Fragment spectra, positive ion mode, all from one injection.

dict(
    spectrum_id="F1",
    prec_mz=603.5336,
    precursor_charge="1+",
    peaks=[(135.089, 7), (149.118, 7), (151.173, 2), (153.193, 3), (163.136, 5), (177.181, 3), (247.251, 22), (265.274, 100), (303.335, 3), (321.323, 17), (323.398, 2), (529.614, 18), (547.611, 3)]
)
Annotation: Composition C39H71O4+; not identified further. A better scan would help confirm this. Some main peaks are unassigned, so the spectrum may be mixed. RT = 1259 s

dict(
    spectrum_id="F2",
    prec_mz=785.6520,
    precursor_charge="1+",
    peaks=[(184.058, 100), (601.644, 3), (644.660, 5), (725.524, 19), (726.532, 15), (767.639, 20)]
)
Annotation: Composition C45H90N2O6P+; not identified further. A better scan would help confirm this. Some main peaks are unassigned, so the spectrum may be mixed. RT = 1318 s

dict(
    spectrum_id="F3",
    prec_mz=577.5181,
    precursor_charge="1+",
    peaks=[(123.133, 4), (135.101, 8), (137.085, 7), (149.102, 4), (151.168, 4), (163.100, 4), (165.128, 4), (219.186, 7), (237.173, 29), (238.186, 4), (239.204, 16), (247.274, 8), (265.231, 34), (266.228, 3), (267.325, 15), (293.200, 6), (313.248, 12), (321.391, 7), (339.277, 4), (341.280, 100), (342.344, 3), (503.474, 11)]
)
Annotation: Composition C37H69O4+; not identified further. A better scan would help confirm this. Some main peaks are unassigned, so the spectrum may be mixed. RT = 1039 s

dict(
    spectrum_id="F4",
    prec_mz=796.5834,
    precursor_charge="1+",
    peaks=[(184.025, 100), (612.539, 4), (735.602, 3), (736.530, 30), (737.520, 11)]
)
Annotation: Ion formula probably C45H83NO8P+. A better scan would help confirm this. RT = 1177 s

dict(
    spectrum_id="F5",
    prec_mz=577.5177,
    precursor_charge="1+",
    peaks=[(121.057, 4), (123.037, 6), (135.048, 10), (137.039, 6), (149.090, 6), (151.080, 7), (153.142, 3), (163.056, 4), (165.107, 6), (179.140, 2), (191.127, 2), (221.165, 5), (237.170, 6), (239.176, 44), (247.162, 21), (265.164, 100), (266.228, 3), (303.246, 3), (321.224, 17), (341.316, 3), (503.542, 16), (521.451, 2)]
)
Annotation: Composition C37H69O4+; not identified further. A better scan would help confirm this. RT = 1243 s

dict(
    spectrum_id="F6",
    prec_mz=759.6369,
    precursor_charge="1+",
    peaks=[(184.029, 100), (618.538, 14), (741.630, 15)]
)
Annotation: Mass differences fit H2O to 741.630. Composition C43H88N2O6P+; not identified further. A better scan would help confirm this. RT = 1318 s

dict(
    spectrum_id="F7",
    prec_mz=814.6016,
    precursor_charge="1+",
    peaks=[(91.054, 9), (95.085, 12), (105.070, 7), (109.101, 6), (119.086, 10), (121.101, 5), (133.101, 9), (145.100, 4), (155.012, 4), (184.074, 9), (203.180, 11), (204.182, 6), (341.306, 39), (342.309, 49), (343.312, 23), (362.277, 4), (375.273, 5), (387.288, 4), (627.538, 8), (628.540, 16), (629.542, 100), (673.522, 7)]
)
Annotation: By mass alone: 133.101 C10H13+, 119.086 C9H11+, 105.070 C8H9+, 95.085 C7H11+, 91.054 C7H7+. RT = 1050 s

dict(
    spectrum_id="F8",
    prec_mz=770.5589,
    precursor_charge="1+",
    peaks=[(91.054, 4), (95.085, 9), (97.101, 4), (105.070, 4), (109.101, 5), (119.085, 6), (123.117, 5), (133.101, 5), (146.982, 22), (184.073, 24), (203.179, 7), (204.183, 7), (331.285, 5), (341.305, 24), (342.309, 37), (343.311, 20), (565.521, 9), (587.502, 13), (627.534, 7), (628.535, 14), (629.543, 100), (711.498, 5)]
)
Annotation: Mass differences fit C2H8NO4P to 629.543. By mass alone: 119.085 C9H11+, 109.101 C8H13+, 95.085 C7H11+. RT = 1265 s

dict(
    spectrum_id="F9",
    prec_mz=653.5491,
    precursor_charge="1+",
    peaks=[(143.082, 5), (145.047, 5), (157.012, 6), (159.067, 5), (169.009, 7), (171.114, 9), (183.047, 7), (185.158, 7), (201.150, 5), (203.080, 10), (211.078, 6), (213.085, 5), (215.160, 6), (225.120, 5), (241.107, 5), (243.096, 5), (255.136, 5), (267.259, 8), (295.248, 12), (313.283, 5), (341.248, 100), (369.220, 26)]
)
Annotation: Composition C43H73O4+; not identified further. Likely class: Glycerolipids. A better scan would help confirm this. RT = 1074 s

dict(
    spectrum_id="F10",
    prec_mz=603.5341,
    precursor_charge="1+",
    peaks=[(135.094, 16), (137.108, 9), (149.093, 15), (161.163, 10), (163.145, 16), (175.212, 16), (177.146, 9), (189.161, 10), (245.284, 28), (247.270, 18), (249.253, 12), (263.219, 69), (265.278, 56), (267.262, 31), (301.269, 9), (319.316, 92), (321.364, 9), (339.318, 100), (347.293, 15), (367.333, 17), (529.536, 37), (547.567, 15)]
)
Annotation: Mass differences fit C2H2O3 to 529.536. Main product ions: 529.536 C37H69O+, 347.293 C23H39O2+. Ion formula probably C39H71O4+. RT = 1272 s

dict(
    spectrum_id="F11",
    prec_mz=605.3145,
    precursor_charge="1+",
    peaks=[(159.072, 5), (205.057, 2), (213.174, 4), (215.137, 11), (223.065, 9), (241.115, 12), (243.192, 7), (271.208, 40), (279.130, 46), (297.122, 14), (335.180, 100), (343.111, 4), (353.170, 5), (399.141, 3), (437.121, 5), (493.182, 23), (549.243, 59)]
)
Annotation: Composition C33H51O6P2+; not identified further. A better scan would help confirm this. Some main peaks are unassigned, so the spectrum may be mixed. RT = 1207 s

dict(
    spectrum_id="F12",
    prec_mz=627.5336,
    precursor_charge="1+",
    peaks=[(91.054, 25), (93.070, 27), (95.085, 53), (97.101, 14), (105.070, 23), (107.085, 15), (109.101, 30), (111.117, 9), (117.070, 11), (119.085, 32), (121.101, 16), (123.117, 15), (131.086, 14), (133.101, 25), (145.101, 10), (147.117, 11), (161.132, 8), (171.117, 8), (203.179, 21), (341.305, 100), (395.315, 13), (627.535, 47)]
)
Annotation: Assigned ions: 341.305 C21H41O3+, 95.085 C7H11+. Ion formula probably C41H71O4+. RT = 1046 s

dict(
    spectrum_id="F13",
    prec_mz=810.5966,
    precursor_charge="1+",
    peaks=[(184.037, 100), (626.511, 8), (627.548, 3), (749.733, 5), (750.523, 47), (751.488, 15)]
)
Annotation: Probably PC 38:4, C46H84NO8P, as [M+H]+. A better scan would help confirm this. RT = 1230 s

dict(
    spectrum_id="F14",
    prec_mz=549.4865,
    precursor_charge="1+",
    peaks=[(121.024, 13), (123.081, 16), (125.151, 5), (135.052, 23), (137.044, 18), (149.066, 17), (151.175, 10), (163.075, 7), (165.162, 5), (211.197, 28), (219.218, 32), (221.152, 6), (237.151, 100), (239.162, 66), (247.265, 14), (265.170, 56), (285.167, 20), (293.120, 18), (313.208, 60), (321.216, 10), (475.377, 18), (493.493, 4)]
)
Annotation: Composition C35H65O4+; not identified further. A better scan would help confirm this. RT = 1320 s

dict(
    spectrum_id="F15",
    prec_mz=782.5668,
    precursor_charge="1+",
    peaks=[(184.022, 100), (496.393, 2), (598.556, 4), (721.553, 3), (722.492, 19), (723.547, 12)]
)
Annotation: Ion formula probably C44H81NO8P+. A better scan would help confirm this. RT = 1128 s

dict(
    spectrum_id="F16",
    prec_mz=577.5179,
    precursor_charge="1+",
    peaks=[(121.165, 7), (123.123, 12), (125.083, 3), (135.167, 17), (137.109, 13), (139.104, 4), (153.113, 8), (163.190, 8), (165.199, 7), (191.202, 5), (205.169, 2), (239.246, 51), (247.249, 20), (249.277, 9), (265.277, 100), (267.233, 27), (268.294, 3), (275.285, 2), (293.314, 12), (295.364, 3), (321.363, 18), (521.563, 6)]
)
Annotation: Composition C37H69O4+; not identified further. A better scan would help confirm this. RT = 1251 s

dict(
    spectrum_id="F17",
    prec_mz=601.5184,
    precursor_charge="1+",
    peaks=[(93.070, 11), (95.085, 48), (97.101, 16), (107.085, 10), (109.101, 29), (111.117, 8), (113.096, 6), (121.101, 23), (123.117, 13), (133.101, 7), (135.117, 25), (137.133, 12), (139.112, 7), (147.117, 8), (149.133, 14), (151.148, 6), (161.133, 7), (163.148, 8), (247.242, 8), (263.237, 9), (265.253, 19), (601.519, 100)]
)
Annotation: Fragment formulas: 109.101 C8H13+, 95.085 C7H11+. C39H69O4+; most likely C39H70O5 as [M+H-H2O]+. No structure assigned. RT = 1177 s

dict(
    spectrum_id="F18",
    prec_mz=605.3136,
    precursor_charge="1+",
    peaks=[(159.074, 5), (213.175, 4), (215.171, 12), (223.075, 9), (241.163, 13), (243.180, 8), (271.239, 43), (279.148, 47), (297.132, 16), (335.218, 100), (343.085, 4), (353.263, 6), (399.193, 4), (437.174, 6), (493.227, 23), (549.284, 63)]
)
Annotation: Composition C33H51O6P2+; not identified further. A better scan would help confirm this. Some main peaks are unassigned, so the spectrum may be mixed. RT = 1216 s

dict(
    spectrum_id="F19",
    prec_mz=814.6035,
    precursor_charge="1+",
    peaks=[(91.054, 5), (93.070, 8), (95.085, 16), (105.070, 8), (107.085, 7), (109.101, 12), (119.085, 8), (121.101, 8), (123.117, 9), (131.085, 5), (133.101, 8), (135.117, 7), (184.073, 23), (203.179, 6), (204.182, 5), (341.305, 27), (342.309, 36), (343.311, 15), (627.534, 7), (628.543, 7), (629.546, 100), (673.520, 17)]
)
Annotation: By mass alone: 123.117 C9H15+, 121.101 C9H13+, 119.085 C9H11+, 109.101 C8H13+, 95.085 C7H11+. RT = 1071 s

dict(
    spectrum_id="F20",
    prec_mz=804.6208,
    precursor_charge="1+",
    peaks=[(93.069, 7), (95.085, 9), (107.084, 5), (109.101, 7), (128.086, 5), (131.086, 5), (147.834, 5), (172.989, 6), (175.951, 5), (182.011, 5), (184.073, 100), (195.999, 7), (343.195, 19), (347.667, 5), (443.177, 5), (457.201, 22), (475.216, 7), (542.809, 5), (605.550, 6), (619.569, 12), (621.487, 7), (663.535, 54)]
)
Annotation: By mass alone: 131.086 C10H11+, 109.101 C8H13+, 95.085 C7H11+, 93.069 C7H9+. RT = 1169 s

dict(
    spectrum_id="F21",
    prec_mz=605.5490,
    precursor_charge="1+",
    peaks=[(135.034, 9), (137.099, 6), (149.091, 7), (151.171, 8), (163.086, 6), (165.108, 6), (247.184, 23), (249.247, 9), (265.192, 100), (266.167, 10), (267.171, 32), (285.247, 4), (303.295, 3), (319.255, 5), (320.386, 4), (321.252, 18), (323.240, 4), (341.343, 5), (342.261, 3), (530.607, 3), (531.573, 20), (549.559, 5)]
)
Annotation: Composition C39H73O4+; not identified further. A better scan would help confirm this. RT = 1044 s

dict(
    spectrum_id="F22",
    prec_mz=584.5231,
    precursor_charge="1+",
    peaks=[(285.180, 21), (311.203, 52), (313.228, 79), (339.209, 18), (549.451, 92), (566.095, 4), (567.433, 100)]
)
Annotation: Composition C35H70NO5+; not identified further. A better scan would help confirm this. Some main peaks are unassigned, so the spectrum may be mixed. RT = 1322 s

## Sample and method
Sample origin: Homo sapiens
Acquired on: LTQ Orbitrap Velos
Method: positive ion mode lipidomics, LC-MS/MS
Material: cultured cells (lipid extract)
Strain: Huh7 cell line
Treatment: mock infection
Time: 48 h post infection
Title: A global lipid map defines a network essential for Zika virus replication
Keywords: lipidomics, Zika virus
MassIVE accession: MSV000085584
